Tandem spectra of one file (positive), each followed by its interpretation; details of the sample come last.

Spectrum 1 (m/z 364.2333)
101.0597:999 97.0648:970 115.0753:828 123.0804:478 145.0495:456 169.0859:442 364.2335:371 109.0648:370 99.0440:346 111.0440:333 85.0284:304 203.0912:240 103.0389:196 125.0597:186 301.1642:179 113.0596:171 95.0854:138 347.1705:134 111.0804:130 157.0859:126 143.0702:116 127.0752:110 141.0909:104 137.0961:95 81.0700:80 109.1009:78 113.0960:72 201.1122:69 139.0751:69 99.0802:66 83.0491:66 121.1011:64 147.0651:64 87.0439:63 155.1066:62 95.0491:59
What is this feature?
Likely formula C17H30O7 ([M+NH4]+, ion C17H34NO7+). Elutes at 208 s.
Peaks: 364.2335 C17H34NO7+ (precursor) | 301.1642 C15H25O6+ | 203.0912 C9H15O5+ | 201.1122 C10H17O4+ | 157.0859 C8H13O3+ | 155.1066 C9H15O2+ | 147.0651 C6H11O4+ | 145.0495 C6H9O4+ | 143.0702 C7H11O3+ | 115.0753 C6H11O2+ | 113.0960 C7H13O+ | 113.0596 C6H9O2+ | 111.0804 C7H11O+ | 111.0440 C6H7O2+ | 109.1009 C8H13+ | 109.0648 C7H9O+ | 103.0389 C4H7O3+ | 101.0597 C5H9O2+ | 99.0802 C6H11O+ | 99.0440 C5H7O2+ | 97.0648 C6H9O+ | 95.0854 C7H11+ | 95.0491 C6H7O+ | 87.0439 C4H7O2+ | 85.0284 C4H5O2+ | 83.0491 C5H7O+ | 81.0700 C6H9+

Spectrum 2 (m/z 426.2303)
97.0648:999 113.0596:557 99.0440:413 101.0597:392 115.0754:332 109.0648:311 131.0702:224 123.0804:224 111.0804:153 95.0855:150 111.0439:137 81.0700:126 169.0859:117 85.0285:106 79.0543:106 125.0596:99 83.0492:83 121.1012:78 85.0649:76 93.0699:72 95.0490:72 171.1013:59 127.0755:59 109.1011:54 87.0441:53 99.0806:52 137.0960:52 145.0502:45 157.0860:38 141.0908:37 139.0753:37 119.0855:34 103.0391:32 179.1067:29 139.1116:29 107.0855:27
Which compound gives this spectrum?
Candidate ion formulas, none certain: C22H36NO5S+ (100% of fragment height). Assuming C22H36NO5S+: assigned ions: 171.1013 C9H15O3+, 145.0502 C6H9O4+, 115.0754 C6H11O2+, 113.0596 C6H9O2+, 111.0804 C7H11O+, 111.0439 C6H7O2+, 109.1011 C8H13+, 109.0648 C7H9O+, 101.0597 C5H9O2+, 99.0806 C6H11O+, 99.0440 C5H7O2+, 97.0648 C6H9O+, 95.0855 C7H11+, 95.0490 C6H7O+, 93.0699 C7H9+, 87.0441 C4H7O2+, 85.0649 C5H9O+, 85.0285 C4H5O2+, 83.0492 C5H7O+, 81.0700 C6H9+, 79.0543 C6H7+. Elutes at 207 s.

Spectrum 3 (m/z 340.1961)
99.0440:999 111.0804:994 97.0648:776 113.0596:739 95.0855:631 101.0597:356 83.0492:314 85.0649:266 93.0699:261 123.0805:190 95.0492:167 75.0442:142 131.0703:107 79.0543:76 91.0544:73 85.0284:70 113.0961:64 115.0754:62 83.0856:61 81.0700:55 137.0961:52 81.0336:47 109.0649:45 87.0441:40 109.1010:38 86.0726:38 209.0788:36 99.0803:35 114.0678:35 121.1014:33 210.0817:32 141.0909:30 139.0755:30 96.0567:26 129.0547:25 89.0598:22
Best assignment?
Best ion formula, uncertain: C14H30NO8+. This ion alone may not settle the call. Elutes at 209 s.
Peaks: 115.0754 C6H11O2+ | 113.0961 C7H13O+ | 113.0596 C6H9O2+ | 111.0804 C7H11O+ | 109.0649 C7H9O+ | 101.0597 C5H9O2+ | 99.0440 C5H7O2+ | 97.0648 C6H9O+ | 95.0855 C7H11+ | 95.0492 C6H7O+ | 93.0699 C7H9+ | 91.0544 C7H7+ | 87.0441 C4H7O2+ | 85.0649 C5H9O+ | 85.0284 C4H5O2+ | 83.0856 C6H11+ | 83.0492 C5H7O+ | 81.0700 C6H9+ | 81.0336 C5H5O+ | 79.0543 C6H7+ | 75.0442 C3H7O2+

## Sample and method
MS platform: Q Exactive
Study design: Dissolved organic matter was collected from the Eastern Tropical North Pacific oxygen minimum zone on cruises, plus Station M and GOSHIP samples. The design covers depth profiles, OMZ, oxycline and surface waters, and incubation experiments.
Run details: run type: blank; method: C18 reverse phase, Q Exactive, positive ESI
Data set: Lab ETNP 2017 and 2018
Keywords: DOM, marine metabolomes
Repository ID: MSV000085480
